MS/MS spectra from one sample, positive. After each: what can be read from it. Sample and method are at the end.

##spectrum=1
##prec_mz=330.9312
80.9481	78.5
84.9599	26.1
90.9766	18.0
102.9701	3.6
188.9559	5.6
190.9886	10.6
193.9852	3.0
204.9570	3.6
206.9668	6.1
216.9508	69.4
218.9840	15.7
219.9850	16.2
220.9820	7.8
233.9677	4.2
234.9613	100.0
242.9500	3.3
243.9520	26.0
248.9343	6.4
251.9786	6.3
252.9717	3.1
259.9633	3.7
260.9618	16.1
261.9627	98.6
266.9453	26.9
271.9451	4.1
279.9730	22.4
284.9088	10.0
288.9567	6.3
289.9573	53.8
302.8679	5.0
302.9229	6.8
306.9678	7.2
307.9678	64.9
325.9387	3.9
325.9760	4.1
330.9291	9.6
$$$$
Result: Likely inorganic or metal-containing ion. (p = 0.80). Retention time: 36 s.

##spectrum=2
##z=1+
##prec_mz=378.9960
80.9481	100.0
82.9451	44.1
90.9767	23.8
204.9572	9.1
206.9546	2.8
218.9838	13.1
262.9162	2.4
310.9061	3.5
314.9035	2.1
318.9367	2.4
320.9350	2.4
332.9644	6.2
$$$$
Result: Likely inorganic or metal-containing ion. (p = 0.65). Retention time: 37 s.

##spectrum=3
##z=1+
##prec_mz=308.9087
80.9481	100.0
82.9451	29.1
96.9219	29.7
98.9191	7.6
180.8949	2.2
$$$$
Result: Likely inorganic or metal-containing ion. (p = 0.80). Retention time: 38 s.

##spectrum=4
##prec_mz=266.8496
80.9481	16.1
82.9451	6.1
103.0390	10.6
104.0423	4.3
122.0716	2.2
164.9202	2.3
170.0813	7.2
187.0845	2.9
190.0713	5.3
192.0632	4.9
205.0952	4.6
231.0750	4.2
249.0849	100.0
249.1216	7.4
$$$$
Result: Formula: undetermined. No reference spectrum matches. Retention time: 40 s.

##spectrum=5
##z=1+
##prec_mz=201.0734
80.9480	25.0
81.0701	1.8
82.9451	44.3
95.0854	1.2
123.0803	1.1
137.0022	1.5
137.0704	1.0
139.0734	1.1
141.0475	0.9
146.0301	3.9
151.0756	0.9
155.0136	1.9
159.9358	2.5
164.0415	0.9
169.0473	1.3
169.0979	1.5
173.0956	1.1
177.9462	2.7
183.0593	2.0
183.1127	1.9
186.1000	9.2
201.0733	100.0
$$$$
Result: Best ion formula, uncertain: C7H14NaO5+. This scan alone may not settle the call. Retention time: 43 s.

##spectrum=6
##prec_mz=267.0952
80.9481	2.8
81.0701	2.5
89.0599	3.2
103.0392	3.9
104.0424	2.1
107.0859	2.1
113.9639	3.4
117.0545	2.4
119.0856	2.2
152.8868	4.7
164.9207	7.9
166.8667	32.6
170.0816	5.4 = C8H12NO3+ (C2H4NNaO2 lost)
187.0837	2.1
190.0715	3.6
192.0631	4.1 = C8H11NNaO3+ (C2H5NO2 lost)
205.0958	3.7
207.8929	2.3
211.9236	5.5
221.0336	2.1
223.1079	2.3
225.9039	5.6
229.9347	12.7
231.0742	5.0
243.9144	17.1
249.0310	5.2
249.0850	100.0 = C10H14N2NaO4+ (H2O lost)
249.1222	5.3
261.9243	2.5
267.0964	34.0 = C10H16N2NaO5+ precursor
$$$$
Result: Best ion formula, uncertain: C10H16N2NaO5+. (p = 0.64). Retention time: 49 s.

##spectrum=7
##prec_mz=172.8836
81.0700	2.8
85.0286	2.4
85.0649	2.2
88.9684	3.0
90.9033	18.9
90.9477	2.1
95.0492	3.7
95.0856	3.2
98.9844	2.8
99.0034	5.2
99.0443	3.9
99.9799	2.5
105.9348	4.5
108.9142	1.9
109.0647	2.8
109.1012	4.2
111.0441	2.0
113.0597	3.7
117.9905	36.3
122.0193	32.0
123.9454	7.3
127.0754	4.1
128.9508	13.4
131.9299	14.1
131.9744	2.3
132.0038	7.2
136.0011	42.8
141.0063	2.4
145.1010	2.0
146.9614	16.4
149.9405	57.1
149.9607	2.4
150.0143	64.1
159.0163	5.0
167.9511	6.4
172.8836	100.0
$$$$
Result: Formula: undetermined. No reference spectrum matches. Retention time: 50 s.

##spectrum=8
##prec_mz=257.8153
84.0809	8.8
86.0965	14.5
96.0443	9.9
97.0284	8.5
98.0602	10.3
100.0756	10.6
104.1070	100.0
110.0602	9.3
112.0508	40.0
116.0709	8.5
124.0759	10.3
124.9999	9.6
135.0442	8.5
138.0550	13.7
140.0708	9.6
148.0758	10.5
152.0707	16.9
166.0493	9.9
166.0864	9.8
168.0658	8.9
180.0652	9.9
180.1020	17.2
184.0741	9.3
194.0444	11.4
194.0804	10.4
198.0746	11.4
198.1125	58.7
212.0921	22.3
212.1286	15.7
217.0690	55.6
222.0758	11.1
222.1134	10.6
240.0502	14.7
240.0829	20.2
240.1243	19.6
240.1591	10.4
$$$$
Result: Formula: undetermined. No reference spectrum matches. Retention time: 56 s.

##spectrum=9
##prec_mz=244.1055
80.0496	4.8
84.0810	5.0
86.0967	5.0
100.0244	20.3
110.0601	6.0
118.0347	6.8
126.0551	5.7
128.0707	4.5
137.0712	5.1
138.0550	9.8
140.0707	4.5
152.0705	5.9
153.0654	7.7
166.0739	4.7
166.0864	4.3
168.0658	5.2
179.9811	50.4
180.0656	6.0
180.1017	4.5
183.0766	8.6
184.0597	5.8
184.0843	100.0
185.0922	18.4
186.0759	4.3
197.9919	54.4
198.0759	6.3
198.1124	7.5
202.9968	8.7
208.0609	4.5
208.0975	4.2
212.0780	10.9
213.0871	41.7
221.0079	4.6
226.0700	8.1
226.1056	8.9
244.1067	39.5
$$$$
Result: Neutral losses: C2H4O2 to 184.0843. By mass alone: 168.0658 C8H10NO3+, 152.0705 C8H10NO2+, 138.0550 C7H8NO2+, 137.0712 C7H9N2O+, 126.0551 C6H8NO2+, 110.0601 C6H8NO+. Formula: undetermined. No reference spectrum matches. Retention time: 56 s.

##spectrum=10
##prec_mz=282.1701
88.0760	1.5 = C4H10NO+
105.0698	1.1 = C8H9+
107.0856	1.0 = C8H11+
124.0757	1.3 = C7H10NO+
126.0549	1.3 = C6H8NO2+
136.0619	2.9
149.0960	3.3 = C10H13O+
151.0756	3.9 = C9H11O2+
152.0711	1.2 = C8H10NO2+
154.0499	2.0 = C7H8NO3+
160.0757	2.0
176.0708	1.1
176.1075	1.3 = C11H14NO+
178.0864	5.5 = C10H12NO2+
190.0865	1.4
191.1058	1.8
194.1174	4.1 = C11H16NO2+ (C4H8O2 lost)
206.0814	1.1
214.1074	1.6 = C10H16NO4+ (C5H8 lost)
218.0819	1.5
218.1171	1.7 = C13H16NO2+ (C2H8O2 lost)
220.0981	1.4
222.1103	2.1
224.0919	5.1 = C11H14NO4+ (C4H10 lost)
236.0906	2.2
236.1282	11.8 = C13H18NO3+ (C2H6O lost)
237.0872	1.1
240.1219	2.2
246.0766	1.5
246.1139	1.3
264.0504	1.5
264.0830	5.1
264.1210	2.5
264.1653	1.7
265.1199	1.5
282.1705	100.0 = C15H24NO4+ precursor
$$$$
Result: Likely formula C15H23NO4 ([M+H]+, ion C15H24NO4+). (p = 0.83). Retention time: 74 s.

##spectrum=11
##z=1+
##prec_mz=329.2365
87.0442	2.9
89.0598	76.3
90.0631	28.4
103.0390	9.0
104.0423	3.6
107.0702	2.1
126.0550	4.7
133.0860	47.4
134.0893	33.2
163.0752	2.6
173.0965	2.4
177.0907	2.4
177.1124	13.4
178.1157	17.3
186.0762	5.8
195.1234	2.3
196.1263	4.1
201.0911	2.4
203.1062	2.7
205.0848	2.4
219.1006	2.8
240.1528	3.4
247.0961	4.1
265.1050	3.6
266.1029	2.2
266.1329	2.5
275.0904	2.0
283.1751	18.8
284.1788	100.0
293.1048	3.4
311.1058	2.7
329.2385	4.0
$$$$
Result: Best ion formula, uncertain: C14H34NO7+. The selected precursor is its M+1 isotope peak. Retention time: 176 s.

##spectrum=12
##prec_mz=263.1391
81.0700	1.9 = C6H9+
83.0493	3.8 = C5H7O+
87.0441	3.7 = C4H7O2+
93.0699	1.8 = C7H9+
95.0855	1.9 = C7H11+
97.0649	3.6 = C6H9O+
105.0698	1.6 = C8H9+
107.0856	2.9 = C8H11+
109.0650	1.8 = C7H9O+
121.1013	2.0 = C9H13+
123.0805	2.0 = C8H11O+
131.0856	1.7 = C10H11+
144.0809	3.9 = C10H10N+
147.0805	1.7 = C10H11O+
149.0962	3.1 = C10H13O+
158.0965	9.3 = C11H12N+
159.0809	1.6 = C11H11O+
167.1067	8.1 = C10H15O2+ (C4H4N2O lost)
174.0914	3.3 = C11H12NO+ (C3H7NO2 lost)
177.0898	1.9
198.0785	1.7
203.0816	1.9 = C11H11N2O2+ (C3H8O lost)
203.1188	1.8 = C12H15N2O+ (C2H4O2 lost)
213.1016	14.7 = C13H13N2O+ (CH6O2 lost)
216.1025	7.9 = C13H14NO2+ (CH5NO lost)
217.0980	1.7 = C12H13N2O2+ (C2H6O lost)
217.1342	2.3 = C13H17N2O+ (CH2O2 lost)
218.1173	1.8 = C13H16NO2+ (CH3NO lost)
219.1492	1.8 = C13H19N2O+ (CO2 lost)
231.0785	3.0
231.1129	13.6 = C13H15N2O2+ (CH4O lost)
245.0565	27.4
245.0917	5.2
245.1287	24.9 = C14H17N2O2+ (H2O lost)
246.1124	2.1 = C14H16NO3+ (NH3 lost)
263.1398	100.0 = C14H19N2O3+ precursor
$$$$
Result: Composition C14H19N2O3+; not identified further. (p = 0.99). Retention time: 181 s.

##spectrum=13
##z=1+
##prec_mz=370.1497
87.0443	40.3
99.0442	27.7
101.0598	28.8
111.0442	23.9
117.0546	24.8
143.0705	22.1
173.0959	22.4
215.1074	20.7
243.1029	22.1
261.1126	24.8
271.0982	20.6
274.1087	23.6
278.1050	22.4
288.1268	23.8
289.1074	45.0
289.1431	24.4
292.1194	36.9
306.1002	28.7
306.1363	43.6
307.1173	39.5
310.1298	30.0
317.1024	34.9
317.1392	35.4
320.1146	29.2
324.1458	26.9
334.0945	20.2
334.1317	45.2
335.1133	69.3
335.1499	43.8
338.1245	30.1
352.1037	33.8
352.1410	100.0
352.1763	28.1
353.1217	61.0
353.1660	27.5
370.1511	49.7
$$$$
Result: Composition C17H24NO8+; not identified further. Retention time: 226 s.

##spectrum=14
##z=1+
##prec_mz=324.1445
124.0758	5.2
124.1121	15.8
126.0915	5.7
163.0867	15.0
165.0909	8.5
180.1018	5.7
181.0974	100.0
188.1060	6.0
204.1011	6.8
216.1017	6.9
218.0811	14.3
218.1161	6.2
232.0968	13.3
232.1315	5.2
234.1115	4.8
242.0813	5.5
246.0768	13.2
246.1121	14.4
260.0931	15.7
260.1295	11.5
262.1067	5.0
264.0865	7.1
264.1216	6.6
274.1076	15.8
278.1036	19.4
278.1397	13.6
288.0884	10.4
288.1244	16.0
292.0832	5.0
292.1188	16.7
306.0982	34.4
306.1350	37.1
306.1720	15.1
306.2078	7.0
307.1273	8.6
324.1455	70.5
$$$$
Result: Likely formula C16H21NO6 ([M+H]+, ion C16H22NO6+). Retention time: 226 s.

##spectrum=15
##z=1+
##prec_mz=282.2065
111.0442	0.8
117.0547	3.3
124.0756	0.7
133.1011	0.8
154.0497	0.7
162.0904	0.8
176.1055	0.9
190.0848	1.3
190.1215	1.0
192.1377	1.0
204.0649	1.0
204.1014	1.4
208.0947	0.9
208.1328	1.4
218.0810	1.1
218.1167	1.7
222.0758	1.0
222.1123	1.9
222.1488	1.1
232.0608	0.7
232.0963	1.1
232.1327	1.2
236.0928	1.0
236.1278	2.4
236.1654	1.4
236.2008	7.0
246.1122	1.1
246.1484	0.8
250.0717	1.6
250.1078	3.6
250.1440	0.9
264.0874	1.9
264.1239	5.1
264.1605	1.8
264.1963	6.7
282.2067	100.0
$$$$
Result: Best ion formula, uncertain: C16H28NO3+. Retention time: 240 s.

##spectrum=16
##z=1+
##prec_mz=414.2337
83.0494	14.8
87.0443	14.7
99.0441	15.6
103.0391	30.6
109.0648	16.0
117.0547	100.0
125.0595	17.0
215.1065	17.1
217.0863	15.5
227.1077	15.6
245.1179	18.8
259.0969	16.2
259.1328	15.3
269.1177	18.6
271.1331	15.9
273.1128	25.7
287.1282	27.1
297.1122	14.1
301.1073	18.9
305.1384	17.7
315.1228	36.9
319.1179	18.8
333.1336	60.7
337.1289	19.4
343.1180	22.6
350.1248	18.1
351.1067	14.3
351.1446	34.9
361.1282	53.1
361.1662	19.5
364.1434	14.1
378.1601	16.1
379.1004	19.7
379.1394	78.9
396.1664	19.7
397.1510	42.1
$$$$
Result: By mass alone: 125.0595 C7H9O2+, 117.0547 C5H9O3+, 109.0648 C7H9O+, 103.0391 C4H7O3+, 99.0441 C5H7O2+, 87.0443 C4H7O2+, 83.0494 C5H7O+. Formula: undetermined. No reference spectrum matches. Retention time: 253 s.

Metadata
Source given for the study: environmental samples
Acquired on: Q Exactive
Material: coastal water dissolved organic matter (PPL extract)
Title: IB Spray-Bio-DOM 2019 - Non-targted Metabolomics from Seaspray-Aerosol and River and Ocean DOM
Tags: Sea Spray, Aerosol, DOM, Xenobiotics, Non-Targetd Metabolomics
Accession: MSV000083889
